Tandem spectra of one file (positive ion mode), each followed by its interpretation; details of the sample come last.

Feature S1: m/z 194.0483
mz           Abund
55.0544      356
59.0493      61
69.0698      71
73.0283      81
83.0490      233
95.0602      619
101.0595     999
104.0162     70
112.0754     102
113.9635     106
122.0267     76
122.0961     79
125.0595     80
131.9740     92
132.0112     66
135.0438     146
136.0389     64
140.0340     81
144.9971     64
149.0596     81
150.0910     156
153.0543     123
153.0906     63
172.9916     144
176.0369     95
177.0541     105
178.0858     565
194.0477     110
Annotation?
By mass alone: 112.0754 C6H10NO+, 101.0595 C5H9O2+, 83.0490 C5H7O+, 73.0283 C3H5O2+, 69.0698 C5H9+, 59.0493 C3H7O+, 55.0544 C4H7+. RT 0.4 min.

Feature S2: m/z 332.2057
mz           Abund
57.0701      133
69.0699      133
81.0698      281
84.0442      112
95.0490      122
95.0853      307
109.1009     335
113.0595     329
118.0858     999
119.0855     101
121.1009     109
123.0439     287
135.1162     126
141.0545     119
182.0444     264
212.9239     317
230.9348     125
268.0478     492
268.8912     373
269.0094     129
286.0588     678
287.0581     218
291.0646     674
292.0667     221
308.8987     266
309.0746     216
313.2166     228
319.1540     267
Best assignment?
Best ion formula, uncertain: C16H30NO6+. This scan alone may not settle the call. RT 0.3 min.

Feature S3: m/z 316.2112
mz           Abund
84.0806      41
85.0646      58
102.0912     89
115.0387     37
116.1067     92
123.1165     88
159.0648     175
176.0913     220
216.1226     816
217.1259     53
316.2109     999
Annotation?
[M+H]+ of C16H29NO5; best candidate, uncertain: COC(=O)CCC(=O)OCCN1C(C)(C)CC(O)CC1(C)C. RT 0.3 min.
Structure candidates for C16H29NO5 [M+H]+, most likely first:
  COC(=O)CCC(=O)OCCN1C(C)(C)CC(O)CC1(C)C (65%)
  C=C(CC(=O)OC)OOCCN1C(C)(C)CC(O)CC1(C)C (6%)
  COC(=O)CCC(=O)OCCN1C(C)(C)CCC(O)C1(C)C (3%)
  not listed (26%)
Peaks:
  m/z 84.0806 C5H10N+
  m/z 85.0646 C5H9O+
  m/z 102.0912 C5H12NO+
  m/z 115.0387 C5H7O3+
  m/z 116.1067 C6H14NO+
  m/z 123.1165 C9H15+ (loss of C7H15NO5)
  m/z 159.0648 C7H11O4+ (loss of C9H19NO)
  m/z 176.0913 C7H14NO4+ (loss of C9H16O)
  m/z 216.1226 C10H18NO4+ (loss of C6H12O)
  m/z 316.2109 C16H30NO5+ (precursor)

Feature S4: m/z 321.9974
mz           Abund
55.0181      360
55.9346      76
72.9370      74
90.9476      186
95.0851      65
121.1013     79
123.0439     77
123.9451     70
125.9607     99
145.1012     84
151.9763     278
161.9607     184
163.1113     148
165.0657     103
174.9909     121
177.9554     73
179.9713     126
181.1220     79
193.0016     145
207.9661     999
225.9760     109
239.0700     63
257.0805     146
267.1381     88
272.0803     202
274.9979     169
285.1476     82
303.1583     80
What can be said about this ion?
Reads as iron adduct ion (FeC9H14O9+). RT 0.4 min.

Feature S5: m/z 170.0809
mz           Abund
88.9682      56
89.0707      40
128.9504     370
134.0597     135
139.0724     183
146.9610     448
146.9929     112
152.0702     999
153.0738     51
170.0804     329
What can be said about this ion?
Likely formula C8H11NO3 ([M+H]+, ion C8H12NO3+). RT 0.3 min.
Structure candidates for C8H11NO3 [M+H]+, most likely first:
  Norepinephrine, NCC(O)c1ccc(O)c(O)c1 (36%)
  pyridoxine, Cc1ncc(CO)c(CO)c1O (5%)
  not listed (59%)
Peaks:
  m/z 134.0597 C8H8NO+ (loss of 2 H2O)
  m/z 152.0702 C8H10NO2+ (loss of H2O)
  m/z 170.0804 C8H12NO3+ (precursor)

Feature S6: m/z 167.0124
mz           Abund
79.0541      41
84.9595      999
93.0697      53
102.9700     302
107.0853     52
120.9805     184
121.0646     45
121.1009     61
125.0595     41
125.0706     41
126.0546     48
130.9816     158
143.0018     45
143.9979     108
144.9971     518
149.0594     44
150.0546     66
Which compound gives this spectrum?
Likely inorganic or metal-containing ion. RT 0.3 min.

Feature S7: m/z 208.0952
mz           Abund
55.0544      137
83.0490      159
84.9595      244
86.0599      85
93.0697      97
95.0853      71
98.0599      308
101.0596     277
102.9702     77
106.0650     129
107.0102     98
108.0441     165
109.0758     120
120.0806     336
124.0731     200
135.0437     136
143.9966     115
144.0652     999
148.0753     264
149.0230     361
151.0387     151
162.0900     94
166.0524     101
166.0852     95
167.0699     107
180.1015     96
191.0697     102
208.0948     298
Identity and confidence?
Neutral losses: NH3 to 191.0697, C3H9N to 149.0230, C2H4O2 to 148.0753. By mass alone: 167.0699 C9H11O3+, 144.0652 C6H10NO3+, 120.0806 C8H10N+, 108.0441 C6H6NO+, 106.0650 C7H8N+, 101.0596 C5H9O2+, 98.0599 C5H8NO+, 95.0853 C7H11+, 93.0697 C7H9+, 86.0599 C4H8NO+, 83.0490 C5H7O+, 55.0544 C4H7+. RT 0.4 min.

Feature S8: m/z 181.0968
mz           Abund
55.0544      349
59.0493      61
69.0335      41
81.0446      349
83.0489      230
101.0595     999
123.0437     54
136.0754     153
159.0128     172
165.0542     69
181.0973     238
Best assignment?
Best ion formula, uncertain: C9H13N2O2+. RT 0.3 min.
Peaks:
  m/z 55.0544 C4H7+ (loss of C5H6N2O2)
  m/z 59.0493 C3H7O+ (loss of C6H6N2O)
  m/z 69.0335 C4H5O+ (loss of C5H8N2O)
  m/z 81.0446 C4H5N2+ (loss of C5H8O2)
  m/z 83.0489 C5H7O+ (loss of C4H6N2O)
  m/z 101.0595 C5H9O2+ (loss of C4H4N2)
  m/z 123.0437 C7H7O2+ (loss of C2H6N2)
  m/z 136.0754 C8H10NO+ (loss of CH3NO)
  m/z 181.0973 C9H13N2O2+ (precursor)

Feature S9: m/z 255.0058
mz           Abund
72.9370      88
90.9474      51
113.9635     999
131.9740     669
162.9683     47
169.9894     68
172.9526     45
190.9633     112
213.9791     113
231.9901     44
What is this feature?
Reads as iron adduct ion (FeC8H11N2O4+). RT 0.3 min.

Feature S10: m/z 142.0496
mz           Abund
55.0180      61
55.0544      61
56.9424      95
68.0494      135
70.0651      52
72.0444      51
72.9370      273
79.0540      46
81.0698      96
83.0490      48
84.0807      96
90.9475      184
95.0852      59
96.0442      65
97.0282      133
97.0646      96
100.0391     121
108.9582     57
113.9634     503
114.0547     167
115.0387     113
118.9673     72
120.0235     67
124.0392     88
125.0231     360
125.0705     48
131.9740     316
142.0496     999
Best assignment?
Composition C6H8NO3+; not identified further. This scan alone may not settle the call. RT 0.3 min.

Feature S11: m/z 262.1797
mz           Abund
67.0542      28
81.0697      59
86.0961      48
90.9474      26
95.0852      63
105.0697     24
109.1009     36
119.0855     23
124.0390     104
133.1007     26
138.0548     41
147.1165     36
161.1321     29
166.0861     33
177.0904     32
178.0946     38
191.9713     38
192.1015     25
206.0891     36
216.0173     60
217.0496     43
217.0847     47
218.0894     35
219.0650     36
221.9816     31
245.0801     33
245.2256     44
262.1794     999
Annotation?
Best ion formula, uncertain: C16H24NO2+. This scan alone may not settle the call. RT 0.3 min.
Structure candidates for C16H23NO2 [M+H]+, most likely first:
  Betaprodine, CCC(=O)OC1(c2ccccc2)CCN(C)CC1C (27%)
  not listed (73%)
Peaks:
  m/z 67.0542 C5H7+ (loss of C11H17NO2)
  m/z 81.0697 C6H9+ (loss of C10H15NO2)
  m/z 86.0961 C5H12N+ (loss of C11H12O2)
  m/z 95.0852 C7H11+ (loss of C9H13NO2)
  m/z 105.0697 C8H9+ (loss of C8H15NO2)
  m/z 109.1009 C8H13+ (loss of C8H11NO2)
  m/z 119.0855 C9H11+ (loss of C7H13NO2)
  m/z 124.0390 C6H6NO2+ (loss of C10H18)
  m/z 133.1007 C10H13+ (loss of C6H11NO2)
  m/z 138.0548 C7H8NO2+ (loss of C9H16)
  m/z 147.1165 C11H15+ (loss of C5H9NO2)
  m/z 161.1321 C12H17+ (loss of C4H7NO2)
  m/z 166.0861 C9H12NO2+ (loss of C7H12)
  m/z 177.0904 C11H13O2+ (loss of C5H11N)
  m/z 192.1015 C11H14NO2+ (loss of C5H10)
  m/z 262.1794 C16H24NO2+ (precursor)

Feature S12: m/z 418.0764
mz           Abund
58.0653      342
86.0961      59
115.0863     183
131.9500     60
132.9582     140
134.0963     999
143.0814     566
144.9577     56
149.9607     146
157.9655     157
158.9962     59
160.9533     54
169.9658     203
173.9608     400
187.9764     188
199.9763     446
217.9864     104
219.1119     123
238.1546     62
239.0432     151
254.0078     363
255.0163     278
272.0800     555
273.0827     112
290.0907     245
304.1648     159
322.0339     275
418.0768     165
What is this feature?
Likely inorganic or metal-containing ion. This scan alone may not settle the call. RT 0.3 min.

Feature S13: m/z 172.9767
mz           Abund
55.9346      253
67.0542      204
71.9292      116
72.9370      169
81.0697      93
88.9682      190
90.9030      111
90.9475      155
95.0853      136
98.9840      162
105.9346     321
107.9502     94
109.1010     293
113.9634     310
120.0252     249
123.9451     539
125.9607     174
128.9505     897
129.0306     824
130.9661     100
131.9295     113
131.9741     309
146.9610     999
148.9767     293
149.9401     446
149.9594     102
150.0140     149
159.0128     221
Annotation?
Likely inorganic or metal-containing ion. RT 0.3 min.

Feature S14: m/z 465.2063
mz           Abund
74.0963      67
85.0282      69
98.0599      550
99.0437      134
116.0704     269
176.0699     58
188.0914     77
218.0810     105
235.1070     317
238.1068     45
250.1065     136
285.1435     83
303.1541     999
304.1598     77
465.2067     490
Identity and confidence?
[M+H]+ of C19H32N2O11; a weak lead is COC1=C(NC(CCC(N)=O)COC2OC(CO)C(O)C(O)C2O)CC(O)(CO)CC1=O or something close to it. RT 0.3 min.
Structure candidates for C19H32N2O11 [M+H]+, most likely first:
  COC1=C(NC(CCC(N)=O)COC2OC(CO)C(O)C(O)C2O)CC(O)(CO)CC1=O (26%)
  COC1=C(NC(CCC(N)=O)COC2C(CO)OC(O)C(O)C2O)CC(O)(CO)CC1=O (13%)
  not listed (61%)
Peaks:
  m/z 74.0963 C4H12N+
  m/z 85.0282 C4H5O2+
  m/z 98.0599 C5H8NO+
  m/z 99.0437 C5H7O2+
  m/z 116.0704 C5H10NO2+
  m/z 176.0699 C10H10NO2+
  m/z 188.0914 C8H14NO4+
  m/z 218.0810 C12H12NO3+
  m/z 235.1070 C12H15N2O3+
  m/z 238.1068 C12H16NO4+
  m/z 250.1065 C13H16NO4+
  m/z 285.1435 C13H21N2O5+ (loss of C6H12O6)
  m/z 303.1541 C13H23N2O6+ (loss of C6H10O5)
  m/z 465.2067 C19H33N2O11+ (precursor)

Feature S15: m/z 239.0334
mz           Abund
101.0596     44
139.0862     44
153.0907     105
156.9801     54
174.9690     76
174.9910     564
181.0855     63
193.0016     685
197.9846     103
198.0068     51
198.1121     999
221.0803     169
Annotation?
Likely metal adduct ion. RT 0.4 min.

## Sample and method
Source: Alternaria
Acquired on: Q Exactive
Run details: method: C18 reverse phase, positive ESI, Q Exactive; time: 3 weeks; material: fungal culture extract; extract: ethyl acetate
Study: Chemical and Genetic Fungal Diversity
Accession: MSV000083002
